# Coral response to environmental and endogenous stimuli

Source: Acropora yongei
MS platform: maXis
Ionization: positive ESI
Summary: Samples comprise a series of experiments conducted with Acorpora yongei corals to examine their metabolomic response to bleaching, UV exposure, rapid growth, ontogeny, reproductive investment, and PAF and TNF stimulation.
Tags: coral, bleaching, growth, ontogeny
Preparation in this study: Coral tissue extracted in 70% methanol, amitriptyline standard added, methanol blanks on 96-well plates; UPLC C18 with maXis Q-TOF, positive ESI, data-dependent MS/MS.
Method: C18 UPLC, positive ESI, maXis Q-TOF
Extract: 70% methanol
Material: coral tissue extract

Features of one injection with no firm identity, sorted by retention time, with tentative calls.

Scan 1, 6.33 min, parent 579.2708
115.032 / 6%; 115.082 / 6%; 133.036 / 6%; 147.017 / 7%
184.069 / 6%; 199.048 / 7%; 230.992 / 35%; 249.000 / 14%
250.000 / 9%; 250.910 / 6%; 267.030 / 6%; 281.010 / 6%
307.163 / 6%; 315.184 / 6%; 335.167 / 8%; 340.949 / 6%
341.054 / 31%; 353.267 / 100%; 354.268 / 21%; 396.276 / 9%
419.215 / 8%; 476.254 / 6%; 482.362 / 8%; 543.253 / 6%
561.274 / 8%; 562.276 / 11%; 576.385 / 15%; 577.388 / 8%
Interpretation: Ion formula probably C28H45NaO9P+. Another ion of the same compound would help confirm this. (p = 0.83).
Peaks:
147.017 C3H9NaO3P+
199.048 C7H13NaO3P+

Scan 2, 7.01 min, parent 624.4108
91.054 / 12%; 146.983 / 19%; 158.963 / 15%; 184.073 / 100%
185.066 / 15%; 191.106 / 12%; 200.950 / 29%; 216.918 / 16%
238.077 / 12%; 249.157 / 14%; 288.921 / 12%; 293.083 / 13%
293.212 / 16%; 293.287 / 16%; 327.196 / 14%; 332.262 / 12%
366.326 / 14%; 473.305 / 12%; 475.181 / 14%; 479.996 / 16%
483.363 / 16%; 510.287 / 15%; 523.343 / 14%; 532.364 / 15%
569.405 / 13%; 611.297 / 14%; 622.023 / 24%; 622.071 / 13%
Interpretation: Ion formula probably C34H59NO7P+. A better scan would help confirm this.

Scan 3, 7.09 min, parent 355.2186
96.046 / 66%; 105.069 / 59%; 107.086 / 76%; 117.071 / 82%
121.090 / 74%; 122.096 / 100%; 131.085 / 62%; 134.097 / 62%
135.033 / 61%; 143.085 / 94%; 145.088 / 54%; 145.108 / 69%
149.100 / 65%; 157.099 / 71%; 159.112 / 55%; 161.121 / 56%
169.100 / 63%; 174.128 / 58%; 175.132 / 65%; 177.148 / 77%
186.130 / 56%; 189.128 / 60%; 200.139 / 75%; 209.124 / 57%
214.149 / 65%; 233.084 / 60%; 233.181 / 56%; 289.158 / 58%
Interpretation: Ion C22H28FN2O+, likely [M+H]+ of C22H27FN2O; structure open. A better scan would help confirm this. (p = 0.79).
Structure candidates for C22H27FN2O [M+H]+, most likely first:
CCC(=O)N(c1ccc(F)cc1)C1CCN(CCc2ccccc2)CC1, p=0.34
CCC(=O)N(c1ccccc1F)C1CCN(CCc2ccccc2)CC1, p=0.03
none of these, p=0.63
Peaks:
105.069 C8H9+
189.128 C13H17O+

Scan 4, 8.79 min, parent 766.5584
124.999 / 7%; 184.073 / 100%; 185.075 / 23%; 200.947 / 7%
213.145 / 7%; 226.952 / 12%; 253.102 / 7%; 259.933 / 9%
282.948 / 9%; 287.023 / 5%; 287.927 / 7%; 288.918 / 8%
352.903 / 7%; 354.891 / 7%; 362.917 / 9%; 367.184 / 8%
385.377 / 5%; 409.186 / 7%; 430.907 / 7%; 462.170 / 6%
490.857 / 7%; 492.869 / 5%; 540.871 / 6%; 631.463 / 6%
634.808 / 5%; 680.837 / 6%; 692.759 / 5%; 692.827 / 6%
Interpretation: Tentatively the lipid PC 32:0;O2 (C40H80NO10P, [M+H]+). A better scan would help confirm this. (p = 0.64).
Peaks:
124.999 C2H6O4P+
184.073 C5H15NO4P+
253.102 C20H13+

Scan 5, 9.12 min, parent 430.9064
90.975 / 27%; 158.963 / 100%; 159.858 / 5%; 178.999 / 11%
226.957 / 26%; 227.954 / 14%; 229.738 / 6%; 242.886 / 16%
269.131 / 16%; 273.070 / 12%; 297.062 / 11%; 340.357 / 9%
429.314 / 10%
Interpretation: Reads as inorganic or metal-containing ion. (p = 0.80)

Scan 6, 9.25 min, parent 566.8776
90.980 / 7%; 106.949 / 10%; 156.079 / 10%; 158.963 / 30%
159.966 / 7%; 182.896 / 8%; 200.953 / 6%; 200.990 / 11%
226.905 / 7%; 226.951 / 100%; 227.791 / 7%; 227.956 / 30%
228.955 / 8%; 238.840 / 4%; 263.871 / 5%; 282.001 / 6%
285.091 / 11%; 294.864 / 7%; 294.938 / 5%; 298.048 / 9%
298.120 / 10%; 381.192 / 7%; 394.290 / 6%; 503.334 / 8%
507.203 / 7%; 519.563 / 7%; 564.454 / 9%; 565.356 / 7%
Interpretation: Reads as inorganic or metal-containing ion. A better scan would help confirm this. (p = 0.67)

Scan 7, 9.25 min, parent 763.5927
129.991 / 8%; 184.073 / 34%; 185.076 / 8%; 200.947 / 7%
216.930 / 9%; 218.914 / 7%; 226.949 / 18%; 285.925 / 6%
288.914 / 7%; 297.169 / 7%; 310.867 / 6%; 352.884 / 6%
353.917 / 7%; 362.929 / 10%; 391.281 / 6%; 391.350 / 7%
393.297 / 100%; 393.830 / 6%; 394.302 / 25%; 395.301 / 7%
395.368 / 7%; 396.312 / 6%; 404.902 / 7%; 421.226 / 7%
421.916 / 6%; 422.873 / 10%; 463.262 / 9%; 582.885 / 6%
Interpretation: Ion formula probably C41H84N2O8P+. A better scan would help confirm this.

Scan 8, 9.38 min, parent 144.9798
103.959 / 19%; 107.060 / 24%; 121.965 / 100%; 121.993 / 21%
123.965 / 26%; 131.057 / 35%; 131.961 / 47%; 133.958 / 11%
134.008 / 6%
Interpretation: Reads as inorganic or metal-containing ion. (p = 0.80)

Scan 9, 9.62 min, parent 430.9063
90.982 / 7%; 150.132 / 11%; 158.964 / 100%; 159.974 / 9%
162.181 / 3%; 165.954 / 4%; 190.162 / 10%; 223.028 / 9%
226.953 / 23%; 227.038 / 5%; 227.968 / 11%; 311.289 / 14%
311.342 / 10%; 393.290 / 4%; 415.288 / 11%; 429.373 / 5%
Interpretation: Reads as inorganic or metal-containing ion. A better scan would help confirm this. (p = 0.69)

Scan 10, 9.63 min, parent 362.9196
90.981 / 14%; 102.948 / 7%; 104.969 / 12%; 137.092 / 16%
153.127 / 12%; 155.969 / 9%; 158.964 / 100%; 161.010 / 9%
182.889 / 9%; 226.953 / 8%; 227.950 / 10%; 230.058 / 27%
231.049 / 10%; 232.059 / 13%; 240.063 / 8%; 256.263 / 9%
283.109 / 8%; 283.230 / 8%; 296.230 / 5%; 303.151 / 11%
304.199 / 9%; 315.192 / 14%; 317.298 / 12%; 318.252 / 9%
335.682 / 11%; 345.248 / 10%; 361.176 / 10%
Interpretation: Reads as inorganic or metal-containing ion. A better scan would help confirm this. (p = 0.71)

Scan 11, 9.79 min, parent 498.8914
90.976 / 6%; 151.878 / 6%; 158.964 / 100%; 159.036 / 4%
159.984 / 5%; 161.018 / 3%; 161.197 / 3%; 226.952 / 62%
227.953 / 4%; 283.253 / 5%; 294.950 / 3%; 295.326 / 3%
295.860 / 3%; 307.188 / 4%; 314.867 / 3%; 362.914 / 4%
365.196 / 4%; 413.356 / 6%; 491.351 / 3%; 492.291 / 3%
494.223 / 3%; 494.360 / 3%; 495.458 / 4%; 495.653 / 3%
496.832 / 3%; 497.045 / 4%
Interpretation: Reads as inorganic or metal-containing ion. (p = 0.80)

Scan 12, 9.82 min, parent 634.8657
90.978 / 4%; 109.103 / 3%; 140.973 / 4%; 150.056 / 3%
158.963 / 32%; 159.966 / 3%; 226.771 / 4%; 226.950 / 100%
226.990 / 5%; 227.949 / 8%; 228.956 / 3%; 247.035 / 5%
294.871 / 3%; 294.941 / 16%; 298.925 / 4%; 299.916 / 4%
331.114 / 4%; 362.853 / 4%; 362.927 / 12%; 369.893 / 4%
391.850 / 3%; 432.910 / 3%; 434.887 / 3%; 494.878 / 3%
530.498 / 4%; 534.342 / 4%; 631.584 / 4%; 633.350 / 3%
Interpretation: Reads as inorganic or metal-containing ion. (p = 0.80)

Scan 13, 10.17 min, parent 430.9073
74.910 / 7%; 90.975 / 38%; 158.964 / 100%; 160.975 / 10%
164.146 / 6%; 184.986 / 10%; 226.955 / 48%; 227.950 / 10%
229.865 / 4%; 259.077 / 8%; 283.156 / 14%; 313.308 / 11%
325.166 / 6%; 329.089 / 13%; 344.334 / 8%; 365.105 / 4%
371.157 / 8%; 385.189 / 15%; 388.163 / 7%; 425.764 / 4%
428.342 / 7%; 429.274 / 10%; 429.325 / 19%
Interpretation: Reads as inorganic or metal-containing ion. (p = 0.80)

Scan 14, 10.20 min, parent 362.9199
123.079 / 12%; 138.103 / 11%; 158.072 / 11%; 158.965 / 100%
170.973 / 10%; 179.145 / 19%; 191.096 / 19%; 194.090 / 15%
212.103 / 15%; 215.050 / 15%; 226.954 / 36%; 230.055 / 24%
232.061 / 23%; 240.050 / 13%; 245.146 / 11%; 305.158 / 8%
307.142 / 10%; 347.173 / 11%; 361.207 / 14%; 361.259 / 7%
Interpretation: Reads as inorganic or metal-containing ion. A better scan would help confirm this. (p = 0.68)

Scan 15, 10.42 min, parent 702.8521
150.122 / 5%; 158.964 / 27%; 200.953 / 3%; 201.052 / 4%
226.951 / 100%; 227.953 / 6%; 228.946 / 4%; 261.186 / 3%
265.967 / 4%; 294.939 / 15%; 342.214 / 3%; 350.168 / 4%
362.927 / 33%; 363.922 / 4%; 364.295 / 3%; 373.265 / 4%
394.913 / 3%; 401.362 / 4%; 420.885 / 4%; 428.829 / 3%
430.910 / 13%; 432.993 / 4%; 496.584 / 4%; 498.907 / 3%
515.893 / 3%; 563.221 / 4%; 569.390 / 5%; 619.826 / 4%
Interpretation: Probably not a sample metabolite as such: salt cluster ion, C7H14O21P2Na9+. A better scan would help confirm this. (p = 0.74)

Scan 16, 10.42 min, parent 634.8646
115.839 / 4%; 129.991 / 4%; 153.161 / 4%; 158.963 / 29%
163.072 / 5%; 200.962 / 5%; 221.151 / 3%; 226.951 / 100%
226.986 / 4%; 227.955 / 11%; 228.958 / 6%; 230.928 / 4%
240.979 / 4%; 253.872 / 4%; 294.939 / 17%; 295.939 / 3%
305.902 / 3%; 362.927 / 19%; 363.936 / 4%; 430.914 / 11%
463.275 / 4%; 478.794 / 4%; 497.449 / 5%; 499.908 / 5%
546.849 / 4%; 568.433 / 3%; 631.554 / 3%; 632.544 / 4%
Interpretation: Reads as inorganic or metal-containing ion. (p = 0.80)

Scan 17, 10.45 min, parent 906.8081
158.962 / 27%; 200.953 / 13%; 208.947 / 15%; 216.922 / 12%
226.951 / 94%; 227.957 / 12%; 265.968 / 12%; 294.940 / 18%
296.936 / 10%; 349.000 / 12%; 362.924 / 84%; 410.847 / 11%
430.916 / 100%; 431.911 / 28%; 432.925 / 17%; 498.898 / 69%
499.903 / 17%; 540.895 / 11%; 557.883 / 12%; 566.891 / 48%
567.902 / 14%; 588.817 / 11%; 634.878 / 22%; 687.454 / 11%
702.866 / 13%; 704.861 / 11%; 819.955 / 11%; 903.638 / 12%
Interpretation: Probably not a sample metabolite as such: salt cluster ion, C10H15O27S2Na12+. A better scan would help confirm this. (p = 0.61)

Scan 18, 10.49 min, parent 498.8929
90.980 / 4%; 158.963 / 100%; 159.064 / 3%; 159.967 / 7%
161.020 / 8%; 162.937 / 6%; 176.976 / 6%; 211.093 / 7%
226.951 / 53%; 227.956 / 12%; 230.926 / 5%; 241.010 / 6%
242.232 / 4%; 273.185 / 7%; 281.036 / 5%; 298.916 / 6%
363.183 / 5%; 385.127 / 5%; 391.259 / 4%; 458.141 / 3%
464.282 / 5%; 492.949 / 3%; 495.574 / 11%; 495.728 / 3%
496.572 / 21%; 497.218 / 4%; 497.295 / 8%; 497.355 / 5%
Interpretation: Reads as inorganic or metal-containing ion. A better scan would help confirm this. (p = 0.58)

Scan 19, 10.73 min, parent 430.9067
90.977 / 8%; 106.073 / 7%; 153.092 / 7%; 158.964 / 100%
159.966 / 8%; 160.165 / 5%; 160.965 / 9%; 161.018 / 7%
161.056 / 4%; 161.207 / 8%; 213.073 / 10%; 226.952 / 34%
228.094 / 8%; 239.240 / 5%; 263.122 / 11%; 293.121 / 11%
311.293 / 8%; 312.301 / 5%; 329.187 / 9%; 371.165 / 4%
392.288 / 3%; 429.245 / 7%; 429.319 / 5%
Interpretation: Reads as inorganic or metal-containing ion. (p = 0.80)
